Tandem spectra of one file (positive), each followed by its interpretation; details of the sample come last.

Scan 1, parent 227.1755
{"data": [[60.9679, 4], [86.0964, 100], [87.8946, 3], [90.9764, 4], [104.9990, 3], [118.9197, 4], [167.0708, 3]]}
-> By mass alone: 86.0964 C5H12N+. Often a marker: 86.0964 (leucine or isoleucine immonium); isomers are possible. Formula candidates: C12H23N2O2+ 0.09. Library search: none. Retention 3.1 min.

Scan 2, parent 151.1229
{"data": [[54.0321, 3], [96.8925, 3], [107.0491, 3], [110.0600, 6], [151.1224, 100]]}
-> Best ion formula, uncertain: C9H15N2+. Retention 0.7 min.

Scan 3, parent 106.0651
{"data": [[53.0391, 43, "C4H5+ (loss of C3H3N)"], [60.0446, 7], [64.9276, 14], [64.9551, 10], [65.9216, 6], [72.0795, 5], [78.9973, 8], [79.0545, 100, "C6H7+ (loss of HCN)"], [79.8807, 5], [80.0577, 10], [88.0213, 8], [91.0545, 13], [95.0494, 11], [97.0076, 52], [103.0543, 44], [106.0651, 85, "precursor"]]}
-> Composition C7H8N+; not identified further. This scan alone may not settle the call. Retention 3.0 min.

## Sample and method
Sample origin: Rattus
Acquired on: Q Exactive
Study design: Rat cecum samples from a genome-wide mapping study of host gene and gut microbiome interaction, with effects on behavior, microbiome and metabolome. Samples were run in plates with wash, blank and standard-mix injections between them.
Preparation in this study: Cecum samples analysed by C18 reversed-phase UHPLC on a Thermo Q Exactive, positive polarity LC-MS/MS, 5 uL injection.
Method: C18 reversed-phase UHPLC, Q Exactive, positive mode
Material: cecum
Study: SEED - Rat Cecum
Tags: SEED, CMI, rat, cecum
Accession: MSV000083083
